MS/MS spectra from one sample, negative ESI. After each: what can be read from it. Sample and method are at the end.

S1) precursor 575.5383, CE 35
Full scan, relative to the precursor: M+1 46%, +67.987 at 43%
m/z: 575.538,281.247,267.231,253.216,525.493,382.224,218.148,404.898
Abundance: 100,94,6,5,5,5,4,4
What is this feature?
Tentative composition C38H71O3-. This scan alone may not settle the call. Estimated probability 0.71. Eluted at 496 s.
Chance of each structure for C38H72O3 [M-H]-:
  [(E)-20-hydroxyicos-8-enyl] (E)-octadec-9-enoate, CCCCCCCCC=CCCCCCCCC(=O)OCCCCCCCC=CCCCCCCCCCCCO: 0.11
  2-[(Z)-octadec-9-enoxy]ethyl (Z)-octadec-9-enoate, CCCCCCCCC=CCCCCCCCCOCCOC(=O)CCCCCCCC=CCCCCCCCC: 0.07
  CCCCCCC(O)CC=CCCCCCCCC(=O)OCC=C(C)CCCC(C)CCCC(C)CCCC(C)C: 0.04
  [(Z)-octadec-9-enoyl] icosanoate, CCCCCCCCC=CCCCCCCCC(=O)OC(=O)CCCCCCCCCCCCCCCCCCC: 0.04
  other: 0.74
Peaks:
  253.216 C16H29O2-
  267.231 C17H31O2-
  281.247 C18H33O2-
  575.538 C38H71O3- precursor

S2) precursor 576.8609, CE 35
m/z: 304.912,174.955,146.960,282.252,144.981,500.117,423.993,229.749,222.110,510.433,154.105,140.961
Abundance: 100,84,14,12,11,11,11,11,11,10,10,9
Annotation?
Reads as inorganic or metal-containing ion. Estimated probability 0.80. The spectrum may be mixed. Eluted at 494 s.

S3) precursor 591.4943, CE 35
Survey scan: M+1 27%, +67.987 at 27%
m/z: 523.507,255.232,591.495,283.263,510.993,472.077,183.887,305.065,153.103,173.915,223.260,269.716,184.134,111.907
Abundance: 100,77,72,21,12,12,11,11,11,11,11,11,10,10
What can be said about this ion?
C35H68NaO5-; most likely C34H68O3 as [M-H+HCOONa]-. No structure assigned. Likely class: Fatty Acyls. This ion alone may not settle the call. Estimated probability 0.90. Eluted at 496 s.
Peaks:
  255.232 C16H31O2-
  283.263 C18H35O2-
  523.507 C34H67O3- (loss of CHNaO2)
  591.495 C35H68NaO5- precursor

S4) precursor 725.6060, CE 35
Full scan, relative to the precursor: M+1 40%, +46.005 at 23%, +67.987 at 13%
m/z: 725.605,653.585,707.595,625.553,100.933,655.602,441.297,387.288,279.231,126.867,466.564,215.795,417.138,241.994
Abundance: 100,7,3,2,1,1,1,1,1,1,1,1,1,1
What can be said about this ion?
Tentative composition C47H81O5-. Eluted at 495 s.
Peaks:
  279.231 C18H31O2-
  387.288 C25H39O3-
  441.297 C28H41O4-
  625.553 C42H73O3-
  653.585 C44H77O3- (loss of C3H4O2)
  655.602 C44H79O3- (loss of C3H2O2)
  707.595 C47H79O4- (loss of H2O)
  725.605 C47H81O5- precursor

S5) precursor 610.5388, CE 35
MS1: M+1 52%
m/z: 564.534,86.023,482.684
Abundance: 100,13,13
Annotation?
Tentative composition C37H72NO5-. Likely class: Sphingolipids. Estimated probability 0.89. Eluted at 488 s.
Peaks:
  86.023 C3H4NO2-
  564.534 C36H70NO3- (loss of CH2O2)

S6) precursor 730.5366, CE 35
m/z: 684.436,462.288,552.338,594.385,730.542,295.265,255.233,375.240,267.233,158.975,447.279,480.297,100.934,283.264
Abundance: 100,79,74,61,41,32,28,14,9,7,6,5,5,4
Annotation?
Tentative composition C40H77NO8P-. Some main peaks are unassigned, so the spectrum may be mixed. The spectrum may be mixed. Eluted at 493 s.

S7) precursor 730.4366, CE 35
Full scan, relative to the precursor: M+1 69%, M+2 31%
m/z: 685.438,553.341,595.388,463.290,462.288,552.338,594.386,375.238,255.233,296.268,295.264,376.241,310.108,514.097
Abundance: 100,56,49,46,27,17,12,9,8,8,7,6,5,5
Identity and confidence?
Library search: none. Formula candidates: C37H64NO13- 0.23. Eluted at 494 s.

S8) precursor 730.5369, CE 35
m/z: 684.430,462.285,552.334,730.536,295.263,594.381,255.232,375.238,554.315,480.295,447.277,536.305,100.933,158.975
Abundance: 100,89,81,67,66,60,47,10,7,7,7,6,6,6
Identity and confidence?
Tentative composition C40H77NO8P-. Some main peaks are unassigned, so the spectrum may be mixed. The spectrum may be mixed. Eluted at 489 s.

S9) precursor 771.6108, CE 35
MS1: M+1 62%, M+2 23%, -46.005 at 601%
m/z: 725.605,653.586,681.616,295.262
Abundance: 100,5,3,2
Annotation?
Tentative composition C48H83O7-. This ion alone may not settle the call. Estimated probability 0.69. Eluted at 496 s.
Peaks:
  653.586 C44H77O3-
  725.605 C47H81O5- (loss of CH2O2)

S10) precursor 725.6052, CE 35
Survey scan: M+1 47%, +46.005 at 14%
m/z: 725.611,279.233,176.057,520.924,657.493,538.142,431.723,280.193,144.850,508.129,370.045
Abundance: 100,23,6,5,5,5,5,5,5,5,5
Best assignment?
Tentative composition C47H81O5-. This scan alone may not settle the call. Eluted at 492 s.

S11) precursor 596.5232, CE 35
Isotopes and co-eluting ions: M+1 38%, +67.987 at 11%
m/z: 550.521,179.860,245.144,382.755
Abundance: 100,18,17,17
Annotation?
Tentative composition C36H70NO5-. Estimated probability 0.72. Eluted at 495 s.
Peaks:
  550.521 C35H68NO3- (loss of CH2O2)

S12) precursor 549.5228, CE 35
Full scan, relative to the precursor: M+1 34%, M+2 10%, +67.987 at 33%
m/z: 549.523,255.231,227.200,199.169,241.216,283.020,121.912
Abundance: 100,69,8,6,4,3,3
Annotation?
C36H69O3-; most likely C36H70O3 as [M-H]-. No structure assigned. Estimated probability 0.73. Eluted at 491 s.
Chance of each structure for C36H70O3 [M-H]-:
  hexadecanoyl icosanoate, CCCCCCCCCCCCCCCCCCCC(=O)OC(=O)CCCCCCCCCCCCCCC: 0.06
  CCCCCCCCCCCCCCCCCCCCCCCC(=O)OC(=O)CCCCCCCCCCC (in silico): 0.04
  other: 0.90
Peaks:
  199.169 C12H23O2-
  227.200 C14H27O2-
  241.216 C15H29O2-
  255.231 C16H31O2-
  549.523 C36H69O3- precursor

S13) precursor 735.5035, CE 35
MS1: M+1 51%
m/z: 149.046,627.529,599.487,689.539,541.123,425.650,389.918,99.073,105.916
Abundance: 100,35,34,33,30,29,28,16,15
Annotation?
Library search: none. Formula candidates: C42H71O10- 0.13. Eluted at 492 s.

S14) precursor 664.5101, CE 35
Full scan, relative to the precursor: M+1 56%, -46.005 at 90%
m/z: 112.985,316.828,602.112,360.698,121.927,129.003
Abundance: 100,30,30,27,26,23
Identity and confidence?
Tentative composition C37H71NNaO7-. This ion alone may not settle the call. Estimated probability 0.72. Eluted at 492 s.
Peaks:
  112.985 C2H2NaO4-
  129.003 CH5O7-

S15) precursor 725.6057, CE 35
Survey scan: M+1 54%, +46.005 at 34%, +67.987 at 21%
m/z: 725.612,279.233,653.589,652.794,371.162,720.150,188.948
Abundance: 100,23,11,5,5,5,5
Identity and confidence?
Tentative composition C47H81O5-. Eluted at 489 s.
Peaks:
  279.233 C18H31O2-
  653.589 C44H77O3- (loss of C3H4O2)
  725.612 C47H81O5- precursor

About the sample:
Organism or sample type: Homo sapiens
MS platform: Obitrap ID-X Tribrid
Time: 219 days post-mortem
Method: HILIC, negative ESI, metabolomics
Decomposition stage: Skeletonised
Material: tibial bone
Clinical group: deceased body donor
Title: The “ForensOMICS” approach to forensic post-mortem interval estimation: combining metabolomics, lipidomics and proteomics for the analysis human skeletal remains
